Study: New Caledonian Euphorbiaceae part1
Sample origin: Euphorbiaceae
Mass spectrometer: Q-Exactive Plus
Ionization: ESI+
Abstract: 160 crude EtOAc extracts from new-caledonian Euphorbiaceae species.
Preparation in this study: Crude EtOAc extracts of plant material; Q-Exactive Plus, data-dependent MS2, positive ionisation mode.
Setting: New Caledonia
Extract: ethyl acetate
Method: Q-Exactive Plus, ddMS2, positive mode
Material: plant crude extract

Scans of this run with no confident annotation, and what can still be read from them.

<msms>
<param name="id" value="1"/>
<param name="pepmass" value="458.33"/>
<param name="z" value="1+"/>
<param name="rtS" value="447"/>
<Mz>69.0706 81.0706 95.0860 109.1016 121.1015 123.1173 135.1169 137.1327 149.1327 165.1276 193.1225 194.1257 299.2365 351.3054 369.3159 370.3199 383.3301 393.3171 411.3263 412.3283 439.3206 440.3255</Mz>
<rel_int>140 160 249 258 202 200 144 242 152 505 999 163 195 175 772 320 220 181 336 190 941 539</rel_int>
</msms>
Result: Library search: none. No formula scored well. Small ions: 165.1276 C11H17O+, 149.1327 C11H17+, 137.1327 C10H17+, 123.1173 C9H15+, 109.1016 C8H13+, 95.0860 C7H11+, 81.0706 C6H9+, 69.0706 C5H9+.

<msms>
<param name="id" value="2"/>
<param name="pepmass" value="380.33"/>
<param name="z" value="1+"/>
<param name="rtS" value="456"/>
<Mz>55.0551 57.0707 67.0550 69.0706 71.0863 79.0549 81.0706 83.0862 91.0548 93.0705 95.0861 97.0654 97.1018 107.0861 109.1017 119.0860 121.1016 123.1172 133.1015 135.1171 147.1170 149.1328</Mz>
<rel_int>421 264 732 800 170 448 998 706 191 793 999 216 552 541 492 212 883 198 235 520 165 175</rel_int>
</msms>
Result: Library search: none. No formula scored well. Small ions: 149.1328 C11H17+, 147.1170 C11H15+, 123.1172 C9H15+, 119.0860 C9H11+, 109.1017 C8H13+, 107.0861 C8H11+, 97.1018 C7H13+, 97.0654 C6H9O+, 95.0861 C7H11+, 93.0705 C7H9+, 91.0548 C7H7+, 83.0862 C6H11+, 81.0706 C6H9+, 79.0549 C6H7+, 71.0863 C5H11+, 69.0706 C5H9+. Possible markers: 91.0548 (benzyl or tropylium).

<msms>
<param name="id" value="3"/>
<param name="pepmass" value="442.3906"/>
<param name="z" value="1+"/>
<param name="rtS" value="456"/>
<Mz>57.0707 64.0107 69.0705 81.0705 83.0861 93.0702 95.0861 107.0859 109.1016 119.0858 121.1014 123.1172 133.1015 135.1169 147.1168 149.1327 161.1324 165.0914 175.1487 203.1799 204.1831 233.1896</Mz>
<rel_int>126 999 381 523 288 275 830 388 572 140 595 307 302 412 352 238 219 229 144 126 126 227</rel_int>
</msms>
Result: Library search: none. No formula scored well. Small ions: 161.1324 C12H17+, 149.1327 C11H17+, 147.1168 C11H15+, 123.1172 C9H15+, 119.0858 C9H11+, 109.1016 C8H13+, 107.0859 C8H11+, 95.0861 C7H11+, 93.0702 C7H9+, 83.0861 C6H11+, 81.0705 C6H9+, 69.0705 C5H9+.

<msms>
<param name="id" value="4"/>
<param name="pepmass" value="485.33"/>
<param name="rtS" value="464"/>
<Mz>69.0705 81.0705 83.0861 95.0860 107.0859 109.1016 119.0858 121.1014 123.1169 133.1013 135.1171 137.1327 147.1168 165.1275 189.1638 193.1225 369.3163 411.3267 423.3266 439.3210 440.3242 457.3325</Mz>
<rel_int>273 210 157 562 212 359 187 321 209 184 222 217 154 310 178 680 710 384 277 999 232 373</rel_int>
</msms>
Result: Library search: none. No formula scored well. Small ions: 165.1275 C11H17O+, 147.1168 C11H15+, 137.1327 C10H17+, 123.1169 C9H15+, 119.0858 C9H11+, 109.1016 C8H13+, 107.0859 C8H11+, 95.0860 C7H11+, 83.0861 C6H11+, 81.0705 C6H9+, 69.0705 C5H9+.

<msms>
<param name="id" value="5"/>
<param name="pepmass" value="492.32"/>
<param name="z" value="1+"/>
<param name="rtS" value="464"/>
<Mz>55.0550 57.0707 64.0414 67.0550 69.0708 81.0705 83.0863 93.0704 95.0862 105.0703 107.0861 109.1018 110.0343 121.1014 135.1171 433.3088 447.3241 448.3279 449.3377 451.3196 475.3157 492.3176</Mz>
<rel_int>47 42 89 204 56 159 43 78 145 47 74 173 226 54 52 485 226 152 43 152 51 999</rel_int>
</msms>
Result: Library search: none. No formula scored well. Small ions: 109.1018 C8H13+, 107.0861 C8H11+, 105.0703 C8H9+, 95.0862 C7H11+, 93.0704 C7H9+, 81.0705 C6H9+.

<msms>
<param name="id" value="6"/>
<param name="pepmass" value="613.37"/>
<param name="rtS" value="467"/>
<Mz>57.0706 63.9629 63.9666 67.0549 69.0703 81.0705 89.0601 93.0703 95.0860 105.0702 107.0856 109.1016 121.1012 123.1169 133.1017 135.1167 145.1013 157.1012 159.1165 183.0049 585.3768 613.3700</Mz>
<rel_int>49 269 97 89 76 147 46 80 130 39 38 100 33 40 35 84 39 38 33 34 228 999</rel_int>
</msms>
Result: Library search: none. No formula scored well. Small ions: 159.1165 C12H15+, 157.1012 C12H13+, 145.1013 C11H13+, 123.1169 C9H15+, 109.1016 C8H13+, 107.0856 C8H11+, 105.0702 C8H9+, 95.0860 C7H11+, 93.0703 C7H9+, 89.0601 C4H9O2+, 81.0705 C6H9+, 69.0703 C5H9+, 67.0549 C5H7+, 57.0706 C4H9+. Possible markers: 89.0601 (polyethylene glycol unit).

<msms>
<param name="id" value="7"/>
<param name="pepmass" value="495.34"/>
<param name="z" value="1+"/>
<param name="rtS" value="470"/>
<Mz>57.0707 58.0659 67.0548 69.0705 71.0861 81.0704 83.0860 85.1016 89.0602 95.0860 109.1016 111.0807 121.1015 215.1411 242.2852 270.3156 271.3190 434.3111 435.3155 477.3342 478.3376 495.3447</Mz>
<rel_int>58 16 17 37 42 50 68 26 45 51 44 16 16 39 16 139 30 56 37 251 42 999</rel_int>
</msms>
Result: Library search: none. No formula scored well. Small ions: 111.0807 C7H11O+, 109.1016 C8H13+, 95.0860 C7H11+, 89.0602 C4H9O2+, 85.1016 C6H13+, 83.0860 C6H11+, 81.0704 C6H9+, 71.0861 C5H11+, 69.0705 C5H9+, 67.0548 C5H7+, 58.0659 C3H8N+. Possible markers: 89.0602 (polyethylene glycol unit).

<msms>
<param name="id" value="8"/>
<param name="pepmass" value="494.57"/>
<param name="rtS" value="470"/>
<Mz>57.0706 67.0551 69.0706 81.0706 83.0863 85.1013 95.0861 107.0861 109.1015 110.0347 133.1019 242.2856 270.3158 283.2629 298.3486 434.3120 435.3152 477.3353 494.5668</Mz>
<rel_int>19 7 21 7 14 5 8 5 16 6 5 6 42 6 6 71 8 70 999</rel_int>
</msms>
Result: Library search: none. No formula scored well. Small ions: 110.0347 C4H4N3O+, 109.1015 C8H13+, 107.0861 C8H11+, 95.0861 C7H11+, 85.1013 C6H13+, 83.0863 C6H11+, 81.0706 C6H9+, 69.0706 C5H9+, 57.0706 C4H9+.
